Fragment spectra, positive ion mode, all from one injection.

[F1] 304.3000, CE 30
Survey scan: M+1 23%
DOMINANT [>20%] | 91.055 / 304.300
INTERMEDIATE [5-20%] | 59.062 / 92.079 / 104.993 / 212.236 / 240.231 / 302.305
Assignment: Ion formula probably C21H38N+. tR 5.6 min.

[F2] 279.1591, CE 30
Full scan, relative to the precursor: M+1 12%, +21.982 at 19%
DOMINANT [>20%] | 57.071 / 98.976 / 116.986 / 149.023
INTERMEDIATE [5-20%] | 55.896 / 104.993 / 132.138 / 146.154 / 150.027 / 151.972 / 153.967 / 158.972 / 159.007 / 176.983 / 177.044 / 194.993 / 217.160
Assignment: Composition C16H23O4+; not identified further. This scan alone may not settle the call. Much of the strong signal is not assigned to this ion. tR 5.6 min.

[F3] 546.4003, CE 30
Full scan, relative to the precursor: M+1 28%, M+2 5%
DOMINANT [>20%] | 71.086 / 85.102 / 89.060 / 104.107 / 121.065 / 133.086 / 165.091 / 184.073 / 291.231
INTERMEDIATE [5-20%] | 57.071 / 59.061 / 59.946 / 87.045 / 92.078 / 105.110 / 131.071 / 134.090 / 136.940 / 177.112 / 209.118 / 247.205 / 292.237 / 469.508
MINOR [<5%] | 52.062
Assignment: Small ions: 133.086 C6H13O3+, 131.071 C6H11O3+, 121.065 C8H9O+, 104.107 C5H14NO+, 89.060 C4H9O2+, 87.045 C4H7O2+, 85.102 C6H13+. No formula scored well. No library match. tR 5.6 min.

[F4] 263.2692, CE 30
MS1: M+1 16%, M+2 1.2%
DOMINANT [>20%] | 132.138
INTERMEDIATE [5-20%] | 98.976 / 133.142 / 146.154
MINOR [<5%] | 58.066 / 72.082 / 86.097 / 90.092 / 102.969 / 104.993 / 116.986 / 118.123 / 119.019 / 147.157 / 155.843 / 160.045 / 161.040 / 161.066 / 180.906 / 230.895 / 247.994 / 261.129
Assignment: C14H35N2O2+; most likely C7H17NO as [2M+H]+. No structure assigned. Likely class: Organonitrogen compounds. Another ion of the same compound would help confirm this. Estimated probability 0.74. tR 5.6 min.
Peak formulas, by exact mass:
- 90.092 = C4H12NO+
- 132.138 = C7H18NO+
- 146.154 = C8H20NO+

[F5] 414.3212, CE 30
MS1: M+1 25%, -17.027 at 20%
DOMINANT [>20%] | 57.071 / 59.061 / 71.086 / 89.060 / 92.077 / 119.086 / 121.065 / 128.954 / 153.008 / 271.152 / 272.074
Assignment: Ion formula probably C23H44NO5+. This scan alone may not settle the call. Estimated probability 0.79. tR 5.6 min.
Peak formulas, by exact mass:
- 57.071 = C4H9+
- 71.086 = C5H11+
- 119.086 = C9H11+
- 121.065 = C8H9O+
Candidates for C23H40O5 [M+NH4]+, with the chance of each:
- nonoxynol 4, CCCCCCCCCc1ccc(OCCOCCOCCOCCO)cc1 0.10
- 2-[2-[2-[2-(2-nonylphenoxy)ethoxy]ethoxy]ethoxy]ethanol, CCCCCCCCCc1ccccc1OCCOCCOCCOCCO 0.03
- none of these 0.87

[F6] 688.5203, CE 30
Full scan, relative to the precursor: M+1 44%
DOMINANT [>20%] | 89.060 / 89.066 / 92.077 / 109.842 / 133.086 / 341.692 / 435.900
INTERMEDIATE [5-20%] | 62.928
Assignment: [M+NH4]+ of C34H70O12; a weak lead is CCCCCCCCCCCCOCCOCCOCCOCCOCCOCCOCCOCCOCCOCCOCCO or something close to it. This scan alone may not settle the call. Estimated probability 0.50. tR 5.6 min.
Peak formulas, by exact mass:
- 89.060 = C4H9O2+
- 133.086 = C6H13O3+
Candidates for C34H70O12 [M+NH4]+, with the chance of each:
- CCCCCCCCCCCCOCCOCCOCCOCCOCCOCCOCCOCCOCCOCCOCCO 0.27
- CCCCCCCOCCOCCOCCOCCOCCOCCOCCOCCOCCOCCOCCOCCCCC 0.03
- CCCCCCCCCOCCOCCOCCOCCOCCOCCOCCOCCOCCOCCOCCOCCC 0.03
- CCCCCCOCCOCCOCCOCCOCCOCCOCCOCCOCCOCCOCCOCCCCCC 0.03
- none of these 0.64

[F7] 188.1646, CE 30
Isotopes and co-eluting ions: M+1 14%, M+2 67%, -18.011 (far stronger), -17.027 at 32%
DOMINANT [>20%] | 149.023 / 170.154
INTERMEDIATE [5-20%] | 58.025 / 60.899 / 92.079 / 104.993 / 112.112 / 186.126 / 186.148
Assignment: Composition C10H22NO2+; not identified further. This scan alone may not settle the call. Much of the strong signal is not assigned to this ion. tR 5.6 min.

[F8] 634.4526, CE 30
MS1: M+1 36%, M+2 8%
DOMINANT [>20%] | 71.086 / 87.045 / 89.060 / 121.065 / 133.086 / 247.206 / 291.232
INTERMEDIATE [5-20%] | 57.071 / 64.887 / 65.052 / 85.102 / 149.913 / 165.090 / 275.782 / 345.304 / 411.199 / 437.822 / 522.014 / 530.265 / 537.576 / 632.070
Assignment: Tentatively Nonoxynol-9, CCCCCCCCCc1ccc(OCCOCCOCCOCCOCCOCCOCCOCCOCCO)cc1 (C33H60O10, [M+NH4]+). Estimated probability 0.50. tR 5.6 min.
Peak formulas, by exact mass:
- 57.071 = C4H9+
- 71.086 = C5H11+
- 85.102 = C6H13+
- 87.045 = C4H7O2+
- 89.060 = C4H9O2+
- 121.065 = C8H9O+
- 133.086 = C6H13O3+
- 345.304 = C23H39NO+•
Candidates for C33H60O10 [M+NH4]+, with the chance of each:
- Nonoxynol-9, CCCCCCCCCc1ccc(OCCOCCOCCOCCOCCOCCOCCOCCOCCO)cc1 0.50
- CCCCCCC(C)(C)c1ccc(OCCOCCOCCOCCOCCOCCOCCOCCOCCO)cc1 0.08
- CCC(C)CC(C)(CC)c1ccc(OCCOCCOCCOCCOCCOCCOCCOCCOCCO)cc1 0.06
- CCC(C)CCC(CC)c1ccc(OCCOCCOCCOCCOCCOCCOCCOCCOCCO)cc1 0.06
- none of these 0.30

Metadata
Species: Homo sapiens
Acquired on: Thermo Q Exactive Orbitrap
Strain: mobilized peripheral blood CD34+ cells
Material: cultured cells
Run details: group: mPB-CD34+; chromatography: Reversed phase; ACQUITY UPLC HSS T3 (150 x 2.1mm,1.8um)
Dataset: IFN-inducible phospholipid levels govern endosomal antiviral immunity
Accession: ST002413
